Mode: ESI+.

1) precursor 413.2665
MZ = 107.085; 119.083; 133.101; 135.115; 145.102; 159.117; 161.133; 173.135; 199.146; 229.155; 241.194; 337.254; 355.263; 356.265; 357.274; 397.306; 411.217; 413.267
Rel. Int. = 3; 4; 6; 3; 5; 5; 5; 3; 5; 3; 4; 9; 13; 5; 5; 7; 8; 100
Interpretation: Ion C24H38NaO4+, likely [M+Na]+ of C24H38O4; structure open. This scan alone may not settle the call. (p = 0.78). Eluted at 6.0 min.
Possible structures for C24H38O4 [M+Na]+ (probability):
Apocholic acid, CC(CCC(=O)O)C1CCC2=C3CCC4CC(O)CCC4(C)C3CC(O)C21C: 0.08
3alpha,12beta-Dihydroxy-5beta-chol-6-en-24-oic Acid, CC(CCC(=O)O)C1CCC2C3C=CC4CC(O)CCC4(C)C3CC(O)C12C: 0.05
3beta,12alpha-Dihydroxychol-5-en-24-oic Acid, CC(CCC(=O)O)C1CCC2C3CC=C4CC(O)CCC4(C)C3CC(O)C12C: 0.04
not listed: 0.83
Assigned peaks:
413.267 C24H38NaO4+ (precursor)
355.263 C24H35O2+ (H3NaO2 lost)
241.194 C18H25+
229.155 C14H22NaO+
161.133 C12H17+
159.117 C12H15+
145.102 C11H13+
133.101 C10H13+
107.085 C8H11+

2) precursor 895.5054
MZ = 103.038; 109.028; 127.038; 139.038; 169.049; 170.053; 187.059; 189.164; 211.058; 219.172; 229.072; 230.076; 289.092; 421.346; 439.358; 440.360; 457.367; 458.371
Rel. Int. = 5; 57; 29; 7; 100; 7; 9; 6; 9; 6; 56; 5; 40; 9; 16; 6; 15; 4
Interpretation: Ion C47H75O16+, likely [M+H]+ of C47H74O16; structure open. (p = 0.80). Eluted at 6.2 min.
Assigned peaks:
457.367 C30H49O3+
439.358 C30H47O2+
421.346 C30H45O+
289.092 C12H17O8+
189.164 C14H21+
187.059 C8H11O5+
169.049 C8H9O4+
127.038 C6H7O3+
109.028 C6H5O2+
103.038 C4H7O3+

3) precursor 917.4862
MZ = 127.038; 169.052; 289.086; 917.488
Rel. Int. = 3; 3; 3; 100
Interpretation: Ion formula probably C47H74NaO16+. This scan alone may not settle the call. (p = 0.82). Eluted at 6.2 min.
Assigned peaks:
917.488 C47H74NaO16+ (precursor)
289.086 C19H13O3+
127.038 C6H7O3+

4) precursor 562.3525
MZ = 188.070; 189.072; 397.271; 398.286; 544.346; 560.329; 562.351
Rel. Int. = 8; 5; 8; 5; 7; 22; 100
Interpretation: The ion is C33H49NNaO5+. This scan alone may not settle the call. Eluted at 6.3 min.

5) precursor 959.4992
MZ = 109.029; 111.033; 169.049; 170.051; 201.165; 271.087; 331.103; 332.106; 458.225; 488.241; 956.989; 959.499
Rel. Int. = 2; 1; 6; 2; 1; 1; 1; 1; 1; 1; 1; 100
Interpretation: Ion formula probably C49H76NaO17+. This scan alone may not settle the call. (p = 0.80). Eluted at 6.6 min.
Assigned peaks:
959.499 C49H76NaO17+ (precursor)
488.241 C27H36O8+•
458.225 C24H35NaO7+•
331.103 C14H19O9+
169.049 C8H9O4+
109.029 C6H5O2+

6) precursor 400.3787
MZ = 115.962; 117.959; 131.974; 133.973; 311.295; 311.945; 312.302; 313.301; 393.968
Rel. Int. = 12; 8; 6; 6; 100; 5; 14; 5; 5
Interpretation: Ion formula probably C24H50NO3+. (p = 0.90). Eluted at 7.6 min.
Possible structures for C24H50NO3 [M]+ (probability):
2-hydroxyethyl-dimethyl-(2-octadecanoyloxyethyl)azanium, CCCCCCCCCCCCCCCCCC(=O)OCC[N+](C)(C)CCO: 0.42
not listed: 0.58
Assigned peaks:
311.295 C20H39O2+ (C4H11NO lost)

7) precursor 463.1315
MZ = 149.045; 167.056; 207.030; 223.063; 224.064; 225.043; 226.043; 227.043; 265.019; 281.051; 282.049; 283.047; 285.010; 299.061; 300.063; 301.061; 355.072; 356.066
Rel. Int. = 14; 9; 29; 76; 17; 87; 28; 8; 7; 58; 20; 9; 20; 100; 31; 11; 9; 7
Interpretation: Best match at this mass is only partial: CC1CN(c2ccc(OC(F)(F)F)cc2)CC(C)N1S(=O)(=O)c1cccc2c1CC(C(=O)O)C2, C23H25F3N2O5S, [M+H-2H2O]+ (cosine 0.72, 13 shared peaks). Eluted at 7.7 min.

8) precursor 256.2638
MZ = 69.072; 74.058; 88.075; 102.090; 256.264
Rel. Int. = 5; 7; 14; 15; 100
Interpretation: [M+H]+ of C16H33NO; probably Palmitamide, CCCCCCCCCCCCCCCC(N)=O or a near isomer. (p = 0.81). Eluted at 7.8 min.
Possible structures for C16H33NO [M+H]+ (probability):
Palmitamide, CCCCCCCCCCCCCCCC(N)=O: 0.44
not listed: 0.56
Assigned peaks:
256.264 C16H34NO+ (precursor)
102.090 C5H12NO+
88.075 C4H10NO+

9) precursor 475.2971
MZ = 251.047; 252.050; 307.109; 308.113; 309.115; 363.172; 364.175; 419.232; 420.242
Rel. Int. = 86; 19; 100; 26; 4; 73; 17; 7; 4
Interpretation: Ion C28H44O4P+, likely [M+H]+ of C28H43O4P; structure open. Class: Organic phosphoric acids and derivatives. (p = 0.90). Eluted at 8.2 min.
Possible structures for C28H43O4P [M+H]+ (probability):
bis(2,4-ditert-butylphenyl) hydrogen phosphate, CC(C)(C)c1ccc(OP(=O)(O)Oc2ccc(C(C)(C)C)cc2C(C)(C)C)c(C(C)(C)C)c1: 0.30
bis(2,6-ditert-butylphenyl) hydrogen phosphate, CC(C)(C)c1cccc(C(C)(C)C)c1OP(=O)(O)Oc1c(C(C)(C)C)cccc1C(C)(C)C: 0.07
CC(C)(C)CC(C)(C)c1ccc(OP(=O)(O)Oc2ccc(C(C)(C)CC(C)(C)C)cc2)cc1: 0.04
bis(3,5-ditert-butylphenyl) hydrogen phosphate, CC(C)(C)c1cc(OP(=O)(O)Oc2cc(C(C)(C)C)cc(C(C)(C)C)c2)cc(C(C)(C)C)c1: 0.03
not listed: 0.56
Assigned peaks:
363.172 C20H28O4P+
307.109 C16H20O4P+
251.047 C12H12O4P+

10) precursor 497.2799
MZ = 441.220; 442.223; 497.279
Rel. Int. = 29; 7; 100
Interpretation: The ion is C28H43NaO4P+. Another ion of the same compound would help confirm this. Eluted at 8.2 min.

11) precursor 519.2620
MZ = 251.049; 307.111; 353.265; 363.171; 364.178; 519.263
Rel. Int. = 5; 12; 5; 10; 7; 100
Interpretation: Ion C32H36N2NaO3+, likely [M+Na]+ of C32H36N2O3; structure open. Another ion of the same compound would help confirm this. (p = 0.71). Eluted at 8.3 min.
Assigned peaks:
519.263 C32H36N2NaO3+ (precursor)
307.111 C23H15O+

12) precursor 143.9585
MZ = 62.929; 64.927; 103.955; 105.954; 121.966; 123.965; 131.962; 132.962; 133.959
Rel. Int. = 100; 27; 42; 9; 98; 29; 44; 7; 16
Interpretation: Reads as inorganic or metal-containing ion. (p = 0.80). Eluted at 8.9 min.

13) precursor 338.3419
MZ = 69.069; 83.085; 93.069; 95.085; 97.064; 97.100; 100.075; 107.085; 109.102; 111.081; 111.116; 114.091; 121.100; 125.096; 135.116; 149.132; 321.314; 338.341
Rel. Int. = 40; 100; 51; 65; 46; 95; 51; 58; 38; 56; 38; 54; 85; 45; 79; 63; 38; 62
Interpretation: Ion C22H44NO+, likely [M+H]+ of C22H43NO; structure open. (p = 0.96). Eluted at 9.2 min.
Assigned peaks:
338.341 C22H44NO+ (precursor)
321.314 C22H41O+ (NH3 lost)
149.132 C11H17+
135.116 C10H15+
125.096 C8H13O+
121.100 C9H13+
114.091 C6H12NO+
111.116 C8H15+
111.081 C7H11O+
109.102 C8H13+
107.085 C8H11+
100.075 C5H10NO+
97.100 C7H13+
97.064 C6H9O+
95.085 C7H11+
93.069 C7H9+
83.085 C6H11+
69.069 C5H9+

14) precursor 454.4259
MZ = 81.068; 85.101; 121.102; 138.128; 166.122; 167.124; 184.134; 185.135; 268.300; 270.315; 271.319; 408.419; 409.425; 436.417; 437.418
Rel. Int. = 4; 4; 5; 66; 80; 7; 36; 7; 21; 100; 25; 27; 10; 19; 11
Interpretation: Tentatively 10-(octadecylamino)-10-oxodecanoic acid, CCCCCCCCCCCCCCCCCCNC(=O)CCCCCCCCC(=O)O or a related isomer (C28H55NO3, [M+H]+). Class: Fatty Acyls. (p = 0.69). Eluted at 9.2 min.
Possible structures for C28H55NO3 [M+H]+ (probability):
10-(octadecylamino)-10-oxodecanoic acid, CCCCCCCCCCCCCCCCCCNC(=O)CCCCCCCCC(=O)O: 0.69
not listed: 0.31
Assigned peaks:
408.419 C27H54NO+ (CH2O2 lost)
270.315 C18H40N+
268.300 C18H38N+
184.134 C10H18NO2+
166.122 C10H16NO+
138.128 C9H16N+
121.102 C9H13+
85.101 C6H13+

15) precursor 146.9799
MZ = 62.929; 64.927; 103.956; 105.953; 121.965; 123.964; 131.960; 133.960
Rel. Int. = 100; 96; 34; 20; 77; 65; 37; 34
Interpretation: Reads as inorganic or metal-containing ion. (p = 0.80). Eluted at 9.4 min.

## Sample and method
Species: Acinonyx jubatus
MS platform: maXis
Sample: method: C18 UHPLC, maXis Q-TOF, positive mode; treatment: diet transition phase 2; extract: 50% methanol; material: feces
Study: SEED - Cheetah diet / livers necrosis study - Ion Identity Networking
